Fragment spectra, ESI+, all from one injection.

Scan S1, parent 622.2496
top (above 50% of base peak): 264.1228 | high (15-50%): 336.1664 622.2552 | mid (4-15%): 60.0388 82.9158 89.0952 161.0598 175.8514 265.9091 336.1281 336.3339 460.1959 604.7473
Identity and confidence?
Best ion formula, uncertain: C30H40NO13+. Estimated probability 0.68. tR 1.9 min.
Peak formulas, by exact mass: 89.0952 = C5H13O+; 161.0598 = C10H9O2+; 264.1228 = C14H18NO4+; 336.1281 = C13H22NO9+; 336.1664 = C14H26NO8+; 460.1959 = C24H30NO8+; 622.2552 = C30H40NO13+ precursor

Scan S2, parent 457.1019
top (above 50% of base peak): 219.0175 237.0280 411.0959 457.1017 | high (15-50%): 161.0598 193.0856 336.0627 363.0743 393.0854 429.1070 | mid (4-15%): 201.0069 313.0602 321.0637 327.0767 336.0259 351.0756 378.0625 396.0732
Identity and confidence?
Reads as metal adduct ion. Estimated probability 0.77. tR 3.5 min.

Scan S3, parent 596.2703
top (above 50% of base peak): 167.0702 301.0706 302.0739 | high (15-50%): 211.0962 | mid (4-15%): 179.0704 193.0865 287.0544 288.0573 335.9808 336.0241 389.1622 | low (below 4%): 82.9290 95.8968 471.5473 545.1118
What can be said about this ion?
Best ion formula, uncertain: C29H42NO12+. Estimated probability 0.58. tR 4.7 min.
Peak formulas, by exact mass: 167.0702 = C9H11O3+; 179.0704 = C10H11O3+; 193.0865 = C11H13O3+; 211.0962 = C11H15O4+; 287.0544 = C15H11O6+; 301.0706 = C16H13O6+

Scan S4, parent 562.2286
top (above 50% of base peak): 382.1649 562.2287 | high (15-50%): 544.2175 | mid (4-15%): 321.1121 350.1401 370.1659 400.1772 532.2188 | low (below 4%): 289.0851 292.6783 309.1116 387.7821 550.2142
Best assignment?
C28H36NO11+; most likely C28H35NO11 as [M+H]+. No structure assigned. Estimated probability 0.89. tR 1.9 min.
Peak formulas, by exact mass: 321.1121 = C20H17O4+; 350.1401 = C21H20NO4+; 370.1659 = C21H24NO5+; 382.1649 = C22H24NO5+; 400.1772 = C22H26NO6+; 532.2188 = C27H34NO10+ (loss of CH2O); 544.2175 = C28H34NO10+ (loss of H2O); 562.2287 = C28H36NO11+ precursor

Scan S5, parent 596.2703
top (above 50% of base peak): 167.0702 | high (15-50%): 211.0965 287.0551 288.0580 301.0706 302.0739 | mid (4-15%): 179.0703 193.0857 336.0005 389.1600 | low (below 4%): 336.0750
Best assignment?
Best ion formula, uncertain: C29H42NO12+. Estimated probability 0.58. tR 4.7 min.
Peak formulas, by exact mass: 167.0702 = C9H11O3+; 179.0703 = C10H11O3+; 193.0857 = C11H13O3+; 211.0965 = C11H15O4+; 287.0551 = C15H11O6+; 301.0706 = C16H13O6+; 389.1600 = C21H25O7+

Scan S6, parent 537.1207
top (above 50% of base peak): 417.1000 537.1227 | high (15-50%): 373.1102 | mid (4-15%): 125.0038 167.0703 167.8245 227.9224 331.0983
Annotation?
Best ion formula, uncertain: C24H25O14+. A better scan would help confirm this. tR 5.0 min.

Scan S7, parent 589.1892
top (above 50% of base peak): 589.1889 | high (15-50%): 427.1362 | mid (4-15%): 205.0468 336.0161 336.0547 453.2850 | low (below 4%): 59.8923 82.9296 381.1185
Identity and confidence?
Best ion formula, uncertain: C27H34NaO13+. Estimated probability 0.81. tR 4.1 min.
Peak formulas, by exact mass: 205.0468 = C9H10NaO4+; 381.1185 = C18H21O9+; 427.1362 = C21H24NaO8+; 589.1889 = C27H34NaO13+ precursor

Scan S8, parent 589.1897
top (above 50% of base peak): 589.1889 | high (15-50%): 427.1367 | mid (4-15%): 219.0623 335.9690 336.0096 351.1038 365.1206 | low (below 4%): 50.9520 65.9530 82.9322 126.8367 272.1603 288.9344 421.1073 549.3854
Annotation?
Best ion formula, uncertain: C27H34NaO13+. Estimated probability 0.70. tR 4.5 min.
Peak formulas, by exact mass: 219.0623 = C10H12NaO4+; 336.0096 = C12H9NaO10+•; 351.1038 = C15H20NaO8+; 365.1206 = C16H22NaO8+; 427.1367 = C21H24NaO8+; 589.1889 = C27H34NaO13+ precursor

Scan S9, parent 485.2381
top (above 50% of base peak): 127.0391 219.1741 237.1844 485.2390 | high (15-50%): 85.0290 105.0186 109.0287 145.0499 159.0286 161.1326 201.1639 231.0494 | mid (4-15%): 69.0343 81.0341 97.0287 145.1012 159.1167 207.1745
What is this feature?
C24H37O10+; most likely C24H36O10 as [M+H]+. No structure assigned. Estimated probability 0.75. tR 4.4 min.
Peak formulas, by exact mass: 69.0343 = C4H5O+; 81.0341 = C5H5O+; 85.0290 = C4H5O2+; 97.0287 = C5H5O2+; 105.0186 = C3H5O4+; 109.0287 = C6H5O2+; 127.0391 = C6H7O3+; 145.0499 = C6H9O4+; 145.1012 = C11H13+; 159.0286 = C6H7O5+; 159.1167 = C12H15+; 161.1326 = C12H17+; 201.1639 = C15H21+; 207.1745 = C14H23O+; 219.1741 = C15H23O+; 231.0494 = C9H11O7+; 237.1844 = C15H25O2+; 485.2390 = C24H37O10+ precursor

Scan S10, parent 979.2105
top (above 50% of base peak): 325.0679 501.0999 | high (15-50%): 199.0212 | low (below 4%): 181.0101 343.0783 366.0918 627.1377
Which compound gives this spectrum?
Best ion formula, uncertain: C44H44NaO24+. Estimated probability 0.72. tR 5.1 min.
Peak formulas, by exact mass: 199.0212 = C6H8NaO6+; 325.0679 = C16H14NaO6+

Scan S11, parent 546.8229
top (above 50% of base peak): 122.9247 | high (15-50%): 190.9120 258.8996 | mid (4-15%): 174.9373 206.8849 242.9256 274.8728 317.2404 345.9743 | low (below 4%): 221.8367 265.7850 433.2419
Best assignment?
Reads as inorganic or metal-containing ion. Estimated probability 0.80. tR 1.8 min.

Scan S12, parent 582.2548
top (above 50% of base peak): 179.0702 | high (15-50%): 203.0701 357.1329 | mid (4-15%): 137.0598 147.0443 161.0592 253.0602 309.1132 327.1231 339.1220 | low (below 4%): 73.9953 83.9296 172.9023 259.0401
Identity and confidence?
Best ion formula, uncertain: C28H40NO12+. Another ion of the same compound would help confirm this. Estimated probability 0.53. tR 4.1 min.
Peak formulas, by exact mass: 137.0598 = C8H9O2+; 147.0443 = C9H7O2+; 161.0592 = C10H9O2+; 179.0702 = C10H11O3+; 203.0701 = C12H11O3+; 309.1132 = C19H17O4+; 327.1231 = C19H19O5+; 357.1329 = C20H21O6+

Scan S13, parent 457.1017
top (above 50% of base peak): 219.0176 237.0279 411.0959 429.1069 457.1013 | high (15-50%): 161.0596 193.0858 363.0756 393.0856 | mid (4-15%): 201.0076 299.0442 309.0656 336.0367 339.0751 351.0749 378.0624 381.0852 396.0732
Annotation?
Reads as metal adduct ion. Estimated probability 0.77. tR 3.5 min.

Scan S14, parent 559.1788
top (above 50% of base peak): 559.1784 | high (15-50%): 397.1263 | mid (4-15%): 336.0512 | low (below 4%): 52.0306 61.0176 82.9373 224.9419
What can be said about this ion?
Best ion formula, uncertain: C26H32NaO12+. Estimated probability 0.81. tR 3.9 min.
Peak formulas, by exact mass: 397.1263 = C20H22NaO7+; 559.1784 = C26H32NaO12+ precursor
Chance of each structure for C26H32O12 [M+Na]+: 10% CC(C)(O)CCc1c(OC2OC(CO)C(O)C(O)C2O)cc(O)c2c1OC(c1ccc(O)cc1)C(O)C2=O; 6% CC(C)(O)CCc1c(OC2OC(CO)C(O)C(O)C2O)cc2c(c1O)C(=O)C(O)C(c1ccc(O)cc1)O2; 84% not listed

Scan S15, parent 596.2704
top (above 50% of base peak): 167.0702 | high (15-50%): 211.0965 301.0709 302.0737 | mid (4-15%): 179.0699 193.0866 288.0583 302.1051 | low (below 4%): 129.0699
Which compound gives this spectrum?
Best ion formula, uncertain: C29H42NO12+. Estimated probability 0.58. tR 4.7 min.
Peak formulas, by exact mass: 167.0702 = C9H11O3+; 179.0699 = C10H11O3+; 193.0866 = C11H13O3+; 211.0965 = C11H15O4+; 301.0709 = C16H13O6+

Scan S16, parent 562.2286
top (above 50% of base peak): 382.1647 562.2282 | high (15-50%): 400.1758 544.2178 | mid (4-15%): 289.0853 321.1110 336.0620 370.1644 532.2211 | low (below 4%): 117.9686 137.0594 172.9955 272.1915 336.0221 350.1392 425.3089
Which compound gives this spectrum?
C28H36NO11+; most likely C28H35NO11 as [M+H]+. No structure assigned. Estimated probability 0.89. tR 3.5 min.
Peak formulas, by exact mass: 137.0594 = C8H9O2+; 289.0853 = C19H13O3+; 321.1110 = C20H17O4+; 350.1392 = C21H20NO4+; 370.1644 = C21H24NO5+; 382.1647 = C22H24NO5+; 400.1758 = C22H26NO6+; 544.2178 = C28H34NO10+ (loss of H2O); 562.2282 = C28H36NO11+ precursor

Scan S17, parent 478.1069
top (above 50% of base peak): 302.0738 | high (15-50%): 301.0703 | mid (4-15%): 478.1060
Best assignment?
Best ion formula, uncertain: C22H21O12+. The selected precursor is its M+1 isotope peak. tR 5.1 min.

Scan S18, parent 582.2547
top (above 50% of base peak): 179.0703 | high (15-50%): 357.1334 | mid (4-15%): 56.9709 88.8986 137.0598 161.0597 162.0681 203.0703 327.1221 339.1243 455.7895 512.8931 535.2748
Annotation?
Formula candidates: C28H40NO12+, score 0.67. If C28H40NO12+: fragments: 357.1334 C20H21O6+, 327.1221 C19H19O5+, 203.0703 C12H11O3+, 179.0703 C10H11O3+, 161.0597 C10H9O2+, 137.0598 C8H9O2+. tR 4.1 min.

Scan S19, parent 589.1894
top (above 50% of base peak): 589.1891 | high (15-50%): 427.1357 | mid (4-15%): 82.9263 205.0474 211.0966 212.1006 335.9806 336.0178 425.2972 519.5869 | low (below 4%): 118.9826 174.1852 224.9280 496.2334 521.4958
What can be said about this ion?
Best ion formula, uncertain: C27H34NaO13+. Estimated probability 0.87. tR 4.2 min.
Peak formulas, by exact mass: 205.0474 = C9H10NaO4+; 211.0966 = C11H15O4+; 427.1357 = C21H24NaO8+; 589.1891 = C27H34NaO13+ precursor
Chance of each structure for C27H34O13 [M+Na]+: 17% COc1cc(CC2C(=O)OCC2C(O)c2cc(OC)c(OC3OC(CO)C(O)C(O)C3O)c(OC)c2)ccc1O; 83% not listed

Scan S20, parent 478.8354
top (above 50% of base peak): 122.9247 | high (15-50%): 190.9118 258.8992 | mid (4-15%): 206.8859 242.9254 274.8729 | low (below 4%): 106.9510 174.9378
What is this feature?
Reads as inorganic or metal-containing ion. Estimated probability 0.80. tR 1.8 min.

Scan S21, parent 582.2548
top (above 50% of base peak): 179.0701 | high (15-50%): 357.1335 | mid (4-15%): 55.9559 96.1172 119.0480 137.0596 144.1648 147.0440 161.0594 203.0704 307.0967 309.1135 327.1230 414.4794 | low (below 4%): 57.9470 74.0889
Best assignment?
Formula candidates: C28H40NO12+, score 0.62. If right, neutral C28H36O12, [M+NH4]+. If C28H40NO12+: fragment formulas: 357.1335 C20H21O6+, 327.1230 C19H19O5+, 309.1135 C19H17O4+, 307.0967 C19H15O4+, 203.0704 C12H11O3+, 179.0701 C10H11O3+, 161.0594 C10H9O2+, 147.0440 C9H7O2+, 137.0596 C8H9O2+. tR 4.1 min.

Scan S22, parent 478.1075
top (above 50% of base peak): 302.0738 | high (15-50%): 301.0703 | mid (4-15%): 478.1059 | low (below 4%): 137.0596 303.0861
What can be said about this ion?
Best ion formula, uncertain: C22H21O12+. The selected precursor is its M+1 isotope peak. tR 5.1 min.

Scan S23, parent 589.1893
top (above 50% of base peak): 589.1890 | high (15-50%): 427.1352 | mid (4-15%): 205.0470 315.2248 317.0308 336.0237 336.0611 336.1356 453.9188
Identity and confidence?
Best ion formula, uncertain: C27H34NaO13+. Estimated probability 0.78. tR 4.1 min.
Peak formulas, by exact mass: 205.0470 = C9H10NaO4+; 317.0308 = C15H9O8+; 336.0611 = C17H13NaO6+•; 336.1356 = C21H20O4+•; 427.1352 = C21H24NaO8+; 589.1890 = C27H34NaO13+ precursor
Chance of each structure for C27H34O13 [M+Na]+: 25% COc1cc(CC2C(=O)OCC2C(O)c2cc(OC)c(OC3OC(CO)C(O)C(O)C3O)c(OC)c2)ccc1O; 75% not listed

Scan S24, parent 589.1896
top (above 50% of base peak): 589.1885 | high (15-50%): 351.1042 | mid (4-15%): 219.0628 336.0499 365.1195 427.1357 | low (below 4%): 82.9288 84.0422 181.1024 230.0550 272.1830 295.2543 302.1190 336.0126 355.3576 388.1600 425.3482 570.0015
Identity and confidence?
C27H34NaO13+; most likely C27H34O13 as [M+Na]+. No structure assigned. A better scan would help confirm this. Estimated probability 0.90. tR 4.4 min.
Peak formulas, by exact mass: 181.1024 = C14H13+; 219.0628 = C10H12NaO4+; 230.0550 = C11H11NaO4+•; 336.0126 = C14H8O10+•; 351.1042 = C15H20NaO8+; 365.1195 = C16H22NaO8+; 427.1357 = C21H24NaO8+; 589.1885 = C27H34NaO13+ precursor

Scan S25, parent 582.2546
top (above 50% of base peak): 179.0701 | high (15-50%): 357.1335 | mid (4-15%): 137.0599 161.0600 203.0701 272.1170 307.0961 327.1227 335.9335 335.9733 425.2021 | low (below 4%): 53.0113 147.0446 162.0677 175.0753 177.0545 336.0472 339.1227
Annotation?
Best ion formula, uncertain: C28H40NO12+. Another ion of the same compound would help confirm this. Estimated probability 0.57. tR 4.2 min.
Peak formulas, by exact mass: 137.0599 = C8H9O2+; 161.0600 = C10H9O2+; 179.0701 = C10H11O3+; 203.0701 = C12H11O3+; 307.0961 = C19H15O4+; 327.1227 = C19H19O5+; 357.1335 = C20H21O6+; 425.2021 = C18H33O11+

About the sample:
Organism: Tanacetum parthenium
Mass spectrometer: Orbitrap Fusion
Setting: botanical garden, adult live plants
Material: stem
Data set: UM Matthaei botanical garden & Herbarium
Keywords: Plant peptides
